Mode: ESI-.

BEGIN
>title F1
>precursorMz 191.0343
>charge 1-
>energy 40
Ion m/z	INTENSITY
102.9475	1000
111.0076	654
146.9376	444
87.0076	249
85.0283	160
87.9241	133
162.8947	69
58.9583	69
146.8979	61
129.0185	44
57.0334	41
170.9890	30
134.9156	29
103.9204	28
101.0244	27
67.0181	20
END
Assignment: Likely inorganic or metal-containing ion. (p = 0.80) The spectrum may be mixed. It comes off at 3.5 min.

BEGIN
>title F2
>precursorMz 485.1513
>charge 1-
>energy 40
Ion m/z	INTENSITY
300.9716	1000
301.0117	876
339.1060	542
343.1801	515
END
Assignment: Tentative composition C18H29O15-. A better scan would help confirm this. Some main peaks are unassigned, so the spectrum may be mixed. It comes off at 3.5 min.

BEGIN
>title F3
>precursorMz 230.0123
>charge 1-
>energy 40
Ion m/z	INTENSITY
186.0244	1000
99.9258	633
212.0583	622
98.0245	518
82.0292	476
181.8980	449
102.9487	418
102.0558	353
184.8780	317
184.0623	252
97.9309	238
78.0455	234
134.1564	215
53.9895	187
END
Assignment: Likely inorganic or metal-containing ion. A better scan would help confirm this. (p = 0.78) The spectrum may be mixed. It comes off at 3.5 min.

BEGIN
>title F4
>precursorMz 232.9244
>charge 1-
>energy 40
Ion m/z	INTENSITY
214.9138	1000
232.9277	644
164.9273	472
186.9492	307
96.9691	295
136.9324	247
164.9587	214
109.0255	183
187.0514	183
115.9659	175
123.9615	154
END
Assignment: Likely inorganic or metal-containing ion. (p = 0.65) The spectrum may be mixed. It comes off at 3.5 min.

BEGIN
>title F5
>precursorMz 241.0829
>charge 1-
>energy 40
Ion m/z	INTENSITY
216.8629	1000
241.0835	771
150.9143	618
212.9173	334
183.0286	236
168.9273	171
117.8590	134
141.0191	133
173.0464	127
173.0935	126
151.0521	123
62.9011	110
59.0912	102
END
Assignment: Likely inorganic or metal-containing ion. A better scan would help confirm this. (p = 0.78). It comes off at 3.5 min.

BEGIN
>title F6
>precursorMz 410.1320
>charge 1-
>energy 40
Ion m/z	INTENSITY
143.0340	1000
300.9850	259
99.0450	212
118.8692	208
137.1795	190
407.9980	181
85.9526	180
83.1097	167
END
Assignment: Formula candidates: C15H24NO12-, score 0.08. It comes off at 3.5 min.

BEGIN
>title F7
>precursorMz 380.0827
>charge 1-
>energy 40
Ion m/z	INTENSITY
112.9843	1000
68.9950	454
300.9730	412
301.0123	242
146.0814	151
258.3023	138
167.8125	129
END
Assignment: Tentative composition C12H15N5NaO8-. This ion alone may not settle the call. (p = 0.68). It comes off at 3.5 min.

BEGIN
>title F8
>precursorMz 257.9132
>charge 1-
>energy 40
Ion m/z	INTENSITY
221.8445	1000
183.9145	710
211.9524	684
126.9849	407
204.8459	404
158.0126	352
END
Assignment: Likely inorganic or metal-containing ion. (p = 0.65) The spectrum may be mixed. It comes off at 3.6 min.

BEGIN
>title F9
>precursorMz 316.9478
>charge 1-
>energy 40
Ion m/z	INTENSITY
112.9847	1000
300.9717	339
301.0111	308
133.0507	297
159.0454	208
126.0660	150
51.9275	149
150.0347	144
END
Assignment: Unknown. The spectrum may be mixed. It comes off at 3.6 min.

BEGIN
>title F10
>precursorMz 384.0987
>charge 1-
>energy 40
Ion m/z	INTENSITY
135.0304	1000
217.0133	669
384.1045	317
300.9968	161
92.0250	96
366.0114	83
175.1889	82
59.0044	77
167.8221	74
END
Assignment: Fragment formulas: 135.0304 C5H3N4O-, 92.0250 C4H2N3-. Likely NC(CCSCC1OC(n2cnc3c(O)ncnc32)C(O)C1O)C(=O)O (C14H19N5O6S, [M-H]-). (p = 0.70). It comes off at 3.6 min.
Structure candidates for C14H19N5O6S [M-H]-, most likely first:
  NC(CCSCC1OC(n2cnc3c(O)ncnc32)C(O)C1O)C(=O)O, p=0.70
  other, p=0.30

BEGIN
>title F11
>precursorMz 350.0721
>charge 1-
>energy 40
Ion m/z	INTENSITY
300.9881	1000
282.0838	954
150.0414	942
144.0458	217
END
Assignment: Tentative composition C11H13N5NaO7-. This ion alone may not settle the call. It comes off at 3.6 min.

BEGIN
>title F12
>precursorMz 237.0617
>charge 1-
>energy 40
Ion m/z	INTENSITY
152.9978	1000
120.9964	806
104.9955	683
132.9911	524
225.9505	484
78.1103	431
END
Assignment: Tentative composition C8H13O8-. A better scan would help confirm this. Some main peaks are unassigned, so the spectrum may be mixed. The spectrum may be mixed. It comes off at 3.6 min.

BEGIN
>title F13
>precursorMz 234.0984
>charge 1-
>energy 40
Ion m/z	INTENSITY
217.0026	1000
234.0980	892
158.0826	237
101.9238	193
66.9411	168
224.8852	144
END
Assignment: Tentative composition C9H16NO6-. A better scan would help confirm this. Some main peaks are unassigned, so the spectrum may be mixed. The spectrum may be mixed. It comes off at 3.6 min.

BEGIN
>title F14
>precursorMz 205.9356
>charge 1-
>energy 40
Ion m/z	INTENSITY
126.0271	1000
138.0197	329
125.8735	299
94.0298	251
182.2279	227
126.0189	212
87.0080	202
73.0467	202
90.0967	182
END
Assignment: Likely inorganic or metal-containing ion. A better scan would help confirm this. (p = 0.78) The spectrum may be mixed. It comes off at 3.6 min.

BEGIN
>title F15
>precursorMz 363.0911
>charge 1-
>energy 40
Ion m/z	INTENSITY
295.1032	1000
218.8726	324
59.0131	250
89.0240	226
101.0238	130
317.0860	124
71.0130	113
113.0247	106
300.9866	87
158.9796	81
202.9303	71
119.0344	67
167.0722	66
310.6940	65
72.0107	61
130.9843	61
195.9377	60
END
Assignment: Composition C12H20NaO11-; not identified further. This ion alone may not settle the call. It comes off at 3.6 min.

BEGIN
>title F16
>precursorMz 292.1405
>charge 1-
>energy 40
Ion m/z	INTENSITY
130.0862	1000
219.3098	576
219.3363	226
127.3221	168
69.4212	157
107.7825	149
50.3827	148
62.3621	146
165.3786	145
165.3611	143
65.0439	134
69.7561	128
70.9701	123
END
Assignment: C12H22NO7-; most likely C12H23NO7 as [M-H]-. No structure assigned. Some main peaks are unassigned, so the spectrum may be mixed. It comes off at 3.6 min.

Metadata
Species: Triticum aestivum
Instrument: Thermo Q Exactive HF-X Orbitrap
Study design: Two high-quality wheat cultivars with different processing quality were compared by untargeted metabolomics of mature grains. The design compares cultivar ZM7698 with ZM22 (the control), with six replicates each, in positive and negative ionisation modes.
Method: negative polarity, C18
Extract: 80% methanol
Strain: Zhoumai 22
Material: grain
This injection: chromatography: Reversed phase; Thermo Hypersil GOLD C18 (100 x 2.1mm, 1.9um)
Study: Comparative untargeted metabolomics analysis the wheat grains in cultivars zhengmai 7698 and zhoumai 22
